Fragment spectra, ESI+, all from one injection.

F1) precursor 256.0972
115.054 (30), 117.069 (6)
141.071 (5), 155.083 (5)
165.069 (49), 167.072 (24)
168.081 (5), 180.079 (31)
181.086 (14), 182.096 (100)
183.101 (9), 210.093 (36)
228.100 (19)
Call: [M+H]+ of C15H13NO3; best candidate, uncertain: O=Cc1ccc2n1C(Cc1ccccc1)C(=O)OC2. tR 266 s.
Fragment ions: 228.100 C14H14NO2+ loss of CO; 182.096 C13H12N+ loss of C2H2O3; 180.079 C13H10N+ loss of C2H4O3; 168.081 C12H10N+ loss of C3H4O3; 167.072 C12H9N+•; 165.069 C13H9+ loss of C2H5NO3; 117.069 C9H9+ loss of C6H5NO3; 115.054 C9H7+ loss of C6H7NO3
Ranked candidates for C15H13NO3 [M+H]+: O=Cc1ccc2n1C(Cc1ccccc1)C(=O)OC2 63%; O=C(O)Cc1cc2c([nH]1)C(=O)c1ccccc1CC2 4%; none of these 33%

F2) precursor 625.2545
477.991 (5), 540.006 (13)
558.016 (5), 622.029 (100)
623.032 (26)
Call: Tentative composition C36H37N2O8+. Some main peaks are unassigned, so the spectrum may be mixed. tR 322 s.

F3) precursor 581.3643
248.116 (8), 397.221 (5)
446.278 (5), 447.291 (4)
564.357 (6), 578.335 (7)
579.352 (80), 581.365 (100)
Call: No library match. Formula candidates: C30H54NaO9+ (score 0.13, explains 78%). tR 283 s.

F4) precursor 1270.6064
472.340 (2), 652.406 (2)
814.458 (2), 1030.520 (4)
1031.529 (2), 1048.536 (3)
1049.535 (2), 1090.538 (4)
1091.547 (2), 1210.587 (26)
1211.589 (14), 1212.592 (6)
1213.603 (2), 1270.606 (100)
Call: Ion C58H96NO29+, likely [M+H]+ of C58H95NO29; structure open. Class: Steroids and steroid derivatives. tR 242 s.
Fragment ions: 1270.606 C58H96NO29+ precursor; 1211.589 C56H93NO27+•; 1210.587 C56H92NO27+ loss of C2H4O2; 1090.538 C52H84NO23+ loss of C6H12O6; 1049.535 C47H85O25+; 1031.529 C47H83O24+; 472.340 C29H46NO4+
Ranked candidates for C58H95NO29 [M+H]+: Esculeoside A, CC(=O)OC1CC(COC2OC(CO)C(O)C(O)C2O)CNC12OC1CC3C4CCC5CC(OC6OC(CO)C(OC7OC(CO)C(O)C(OC8OCC(O)C(O)C8O)C7OC7OC(CO)C(O)C(O)C7O)C(O)C6O)CCC5(C)C4CCC3(C)C1C2C 47%; CC(=O)OC1C(OC2OC(CO)C(O)C(O)C2O)C(C)CNC12OC1CC3C4CCC5CC(OC6OC(CO)C(OC7OC(CO)C(O)C(OC8OCC(O)C(O)C8O)C7OC7OC(CO)C(O)C(O)C7O)C(O)C6O)CCC5(C)C4CCC3(C)C1C2C 9%; CC(=O)OC1CC(COC2OC(CO)C(O)C(O)C2O)CNC12OC1CC3C4CCC5CC(OC6OC(CO)C(OC7OC(CO)C(OC8OCC(O)C(O)C8O)C(O)C7OC7OC(CO)C(O)C(O)C7O)C(O)C6O)CCC5(C)C4CCC3(C)C1C2C 9%; CC(=O)OC1CC(COC2OC(CO)C(O)C(O)C2O)CNC12OC1CC3C4CCC5CC(OC6OC(CO)C(OC7OC(CO)C(O)C(O)C7OC7OC(CO)C(O)C(OC8OCC(O)C(O)C8O)C7O)C(O)C6O)CCC5(C)C4CCC3(C)C1C2C 6%; none of these 29%

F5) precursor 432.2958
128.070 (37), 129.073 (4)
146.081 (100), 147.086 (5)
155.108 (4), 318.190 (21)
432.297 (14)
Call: Tentative composition C22H42NO7+. tR 283 s.
Fragment ions: 432.297 C22H42NO7+ precursor; 318.190 C15H28NO6+ loss of C7H14O; 146.081 C6H12NO3+; 128.070 C6H10NO2+

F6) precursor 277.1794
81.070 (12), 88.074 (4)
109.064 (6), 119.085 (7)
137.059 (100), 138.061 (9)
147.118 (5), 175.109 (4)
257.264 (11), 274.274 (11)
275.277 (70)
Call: Tentative composition C17H25O3+. The call may need more than this one scan. tR 345 s.
Fragment ions: 137.059 C8H9O2+ loss of C9H16O; 119.085 C9H11+ loss of C8H14O3; 109.064 C7H9O+ loss of C10H16O2; 81.070 C6H9+ loss of C11H16O3
Ranked candidates for C17H24O3 [M+H]+: 13-Keto-8(14)-Podocarpen-18-oic acid, CC1(C(=O)O)CCCC2(C)C3CCC(=O)C=C3CCC12 43%; none of these 57%

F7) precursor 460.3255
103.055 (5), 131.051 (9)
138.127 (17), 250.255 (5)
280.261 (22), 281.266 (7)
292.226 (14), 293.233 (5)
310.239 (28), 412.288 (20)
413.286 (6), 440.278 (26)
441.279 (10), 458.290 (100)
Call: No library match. No confident formula. Mass differences fit C6H12O6 to 280.261. By mass alone: 138.127 C9H16N+. tR 361 s.

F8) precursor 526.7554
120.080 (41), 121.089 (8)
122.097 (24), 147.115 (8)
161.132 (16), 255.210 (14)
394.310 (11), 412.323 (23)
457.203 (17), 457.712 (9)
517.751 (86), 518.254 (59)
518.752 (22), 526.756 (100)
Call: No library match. No confident formula. By mass alone: 161.132 C12H17+, 122.097 C8H12N+, 120.080 C8H10N+. Commonly read as 120.080 (phenylalanine immonium), though other structures fit. tR 252 s.

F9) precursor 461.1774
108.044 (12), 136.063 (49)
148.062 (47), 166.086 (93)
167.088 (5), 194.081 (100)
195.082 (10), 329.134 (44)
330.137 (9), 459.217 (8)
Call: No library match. Formula candidates: C23H30ClN4O2S+ (score 0.09, explains 95%). Mass differences fit C5H8O4 to 329.134. tR 221 s.

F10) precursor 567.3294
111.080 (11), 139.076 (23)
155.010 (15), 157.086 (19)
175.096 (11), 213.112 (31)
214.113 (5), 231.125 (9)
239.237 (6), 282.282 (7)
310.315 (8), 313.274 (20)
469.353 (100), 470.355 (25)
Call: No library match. No confident formula. Mass differences fit H3PO4 to 469.353. tR 474 s.

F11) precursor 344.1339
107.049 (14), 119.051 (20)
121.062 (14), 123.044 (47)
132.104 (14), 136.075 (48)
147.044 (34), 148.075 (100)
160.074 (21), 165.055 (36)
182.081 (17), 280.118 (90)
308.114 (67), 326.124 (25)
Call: Likely N-Fructosyl tyrosine, O=C(O)C(Cc1ccc(O)cc1)NCC1(O)OC(CO)C(O)C1O or a close isomer (C15H21NO8, [M+H]+). Class: Carboxylic acids and derivatives. tR 21 s.
Fragment ions: 326.124 C15H20NO7+ loss of H2O; 308.114 C15H18NO6+ loss of 2 H2O; 280.118 C14H18NO5+ loss of CH2O2 + H2O; 182.081 C9H12NO3+ loss of C6H10O5; 165.055 C9H9O3+ loss of C6H13NO5; 148.075 C9H10NO+ loss of C6H12O7; 147.044 C9H7O2+ loss of C6H15NO6; 136.075 C8H10NO+; 123.044 C7H7O2+; 107.049 C7H7O+
Ranked candidates for C15H21NO8 [M+H]+: N-(1-deoxy-fructopyranos-1-yl)-tyrosine betaine, O=C(O)C(Cc1ccc(O)cc1)NCC1(O)OCC(O)C(O)C1O 16%; N-Fructosyl tyrosine, O=C(O)C(Cc1ccc(O)cc1)NCC1(O)OC(CO)C(O)C1O 16%; O=C(O)C(Cc1ccc(O)cc1)NCC(=O)C(O)C(O)C(O)CO 4%; none of these 64%

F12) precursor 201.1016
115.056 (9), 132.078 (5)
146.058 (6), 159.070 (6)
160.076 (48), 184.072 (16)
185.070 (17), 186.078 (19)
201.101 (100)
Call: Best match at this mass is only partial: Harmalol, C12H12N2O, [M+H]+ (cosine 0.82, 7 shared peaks). Formula candidates: C12H13N2O+ (score 0.93, explains 52%). The first would be C12H12N2O as [M+H]+. If C12H13N2O+: assigned ions: 185.070 C11H9N2O+, 160.076 C10H10NO+. tR 67 s.

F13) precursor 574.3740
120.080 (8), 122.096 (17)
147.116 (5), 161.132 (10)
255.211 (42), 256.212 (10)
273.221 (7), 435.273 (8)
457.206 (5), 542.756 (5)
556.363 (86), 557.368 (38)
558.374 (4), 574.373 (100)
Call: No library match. No confident formula. Mass differences fit H2O to 556.363. By mass alone: 161.132 C12H17+, 147.116 C11H15+, 122.096 C8H12N+. tR 252 s.

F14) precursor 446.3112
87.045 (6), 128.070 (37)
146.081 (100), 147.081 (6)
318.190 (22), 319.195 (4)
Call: Tentative composition C23H44NO7+. tR 318 s.
Fragment ions: 318.190 C15H28NO6+ loss of C8H16O; 146.081 C6H12NO3+; 128.070 C6H10NO2+; 87.045 C4H7O2+

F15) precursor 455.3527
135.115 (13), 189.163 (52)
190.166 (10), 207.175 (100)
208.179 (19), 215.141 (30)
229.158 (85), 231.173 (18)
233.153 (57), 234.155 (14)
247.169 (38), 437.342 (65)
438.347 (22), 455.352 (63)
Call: Tentative composition C30H47O3+. tR 485 s.
Fragment ions: 455.352 C30H47O3+ precursor; 437.342 C30H45O2+ loss of H2O; 247.169 C16H23O2+; 233.153 C15H21O2+; 231.173 C16H23O+; 229.158 C16H21O+; 215.141 C15H19O+; 207.175 C14H23O+; 189.163 C14H21+
Ranked candidates for C30H46O3 [M+H]+: Abruslactone A, CC12CC(OC1=O)C1(C)CCC3(C)C(=CCC4C5(C)CCC(O)C(C)(C)C5CCC43C)C1C2 14%; none of these 86%

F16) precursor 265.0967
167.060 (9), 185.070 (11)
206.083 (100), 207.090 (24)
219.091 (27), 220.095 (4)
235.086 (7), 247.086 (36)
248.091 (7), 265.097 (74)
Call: [M+H]+ of C16H12N2O2, probably Perlolyrine, OCc1ccc(-c2nccc3c2[nH]c2ccccc23)o1. tR 235 s.
Fragment ions: 265.097 C16H13N2O2+ precursor; 247.086 C16H11N2O+ loss of H2O; 235.086 C15H11N2O+ loss of CH2O; 219.091 C15H11N2+ loss of CH2O2; 206.083 C14H10N2+•; 185.070 C11H9N2O+ loss of C5H4O; 167.060 C11H7N2+ loss of C5H6O2
Ranked candidates for C16H12N2O2 [M+H]+: Perlolyrine, OCc1ccc(-c2nccc3c2[nH]c2ccccc23)o1 74%; none of these 26%

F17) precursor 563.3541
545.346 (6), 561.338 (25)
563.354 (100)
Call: Ion C30H52NaO8+, likely [M+Na]+ of C30H52O8; structure open. tR 315 s.

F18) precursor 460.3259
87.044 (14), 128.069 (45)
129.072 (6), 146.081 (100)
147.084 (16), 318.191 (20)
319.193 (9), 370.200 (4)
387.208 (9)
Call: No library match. No confident formula. By mass alone: 146.081 C6H12NO3+, 87.044 C4H7O2+. tR 330 s.

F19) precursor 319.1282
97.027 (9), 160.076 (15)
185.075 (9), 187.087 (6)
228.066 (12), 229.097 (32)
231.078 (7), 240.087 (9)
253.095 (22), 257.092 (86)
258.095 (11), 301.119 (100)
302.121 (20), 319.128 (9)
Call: Ion C16H19N2O5+, likely [M+H]+ of C16H18N2O5; structure open. tR 39 s.
Fragment ions: 319.128 C16H19N2O5+ precursor; 301.119 C16H17N2O4+ loss of H2O; 257.092 C14H13N2O3+ loss of C2H6O2; 253.095 C15H13N2O2+ loss of CH6O3; 240.087 C11H14NO5+ loss of C5H5N; 229.097 C13H13N2O2+ loss of C3H6O3; 228.066 C13H10NO3+ loss of C3H9NO2; 187.087 C11H11N2O+ loss of C5H8O4; 160.076 C10H10NO+ loss of C6H9NO4; 97.027 C5H5O2+

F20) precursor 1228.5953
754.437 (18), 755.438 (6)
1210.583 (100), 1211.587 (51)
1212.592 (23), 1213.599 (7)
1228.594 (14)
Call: Ion C56H94NO28+, likely [M+H]+ of C56H93NO28; structure open. Class: Steroids and steroid derivatives. tR 226 s.
Fragment ions: 1228.594 C56H94NO28+ precursor; 1211.587 C56H93NO27+•; 1210.583 C56H92NO27+ loss of H2O

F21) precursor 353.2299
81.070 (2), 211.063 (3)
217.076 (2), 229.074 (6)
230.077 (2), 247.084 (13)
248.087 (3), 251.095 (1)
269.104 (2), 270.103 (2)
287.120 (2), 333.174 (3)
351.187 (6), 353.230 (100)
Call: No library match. No confident formula. By mass alone: 81.070 C6H9+. tR 311 s.

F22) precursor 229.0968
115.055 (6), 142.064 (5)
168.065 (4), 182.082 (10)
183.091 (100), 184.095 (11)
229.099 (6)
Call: [M+H]+ of C13H12N2O2, probably CC1=NC(C(=O)O)Cc2c1[nH]c1ccccc21. tR 169 s.
Fragment ions: 229.099 C13H13N2O2+ precursor; 183.091 C12H11N2+ loss of CH2O2; 142.064 C10H8N+ loss of C3H5NO2; 115.055 C9H7+ loss of C4H6N2O2
Ranked candidates for C13H12N2O2 [M+H]+: CC1=NC(C(=O)O)Cc2c1[nH]c1ccccc21 72%; none of these 28%

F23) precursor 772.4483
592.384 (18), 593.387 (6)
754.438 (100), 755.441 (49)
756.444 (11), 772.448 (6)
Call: Ion C39H66NO14+, likely [M+H]+ of C39H65NO14; structure open. tR 226 s.
Fragment ions: 772.448 C39H66NO14+ precursor; 754.438 C39H64NO13+ loss of H2O; 592.384 C33H54NO8+ loss of C6H12O6

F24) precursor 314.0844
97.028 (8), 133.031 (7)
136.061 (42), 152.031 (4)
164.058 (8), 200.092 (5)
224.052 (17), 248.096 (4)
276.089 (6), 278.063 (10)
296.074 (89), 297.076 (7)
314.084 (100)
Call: Tentative composition C11H17NNaO8+. tR 19 s.
Fragment ions: 314.084 C11H17NNaO8+ precursor; 296.074 C11H15NNaO7+ loss of H2O; 224.052 C8H11NNaO5+ loss of C3H6O3; 200.092 C9H14NO4+ loss of C2H3NaO4; 152.031 C5H7NNaO3+ loss of C6H10O5; 97.028 C5H5O2+
Ranked candidates for C11H17NO8 [M+Na]+: N-Fructosyl pyroglutamate, O=C(O)C1CCC(=O)N1CC1(O)OC(CO)C(O)C1O 8%; O=C(O)C1CCC(=O)N1CC1(O)OCC(O)C(O)C1O 7%; O=C(CN1C(=O)CCC1C(=O)O)C(O)C(O)C(O)CO 3%; O=C(O)C1CCC(=O)N1C1(CO)OC(CO)C(O)C1O 3%; none of these 79%

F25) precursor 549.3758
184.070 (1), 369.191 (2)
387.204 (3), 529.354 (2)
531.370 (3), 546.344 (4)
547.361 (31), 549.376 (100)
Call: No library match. Formula candidates: C32H53O7+ (score 0.11, explains 66%). tR 326 s.

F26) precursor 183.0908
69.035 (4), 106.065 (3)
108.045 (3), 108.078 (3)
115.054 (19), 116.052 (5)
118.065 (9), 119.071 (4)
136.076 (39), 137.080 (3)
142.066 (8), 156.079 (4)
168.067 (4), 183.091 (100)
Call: Composition C12H11N2+; not identified further. tR 205 s.

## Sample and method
Source: Solanum lycopersicum
Instrument: maXis
Strain: cherry tomato
Treatment: sundried
Setting: Grocery Store
Extract: ethanol-water (19:1)
Material: tomato fruit
Method: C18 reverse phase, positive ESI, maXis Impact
Organic: yes
Dataset: Sytem wide MS class 2018 Food group 2 tomato
Tags: tomato, food, GFOP
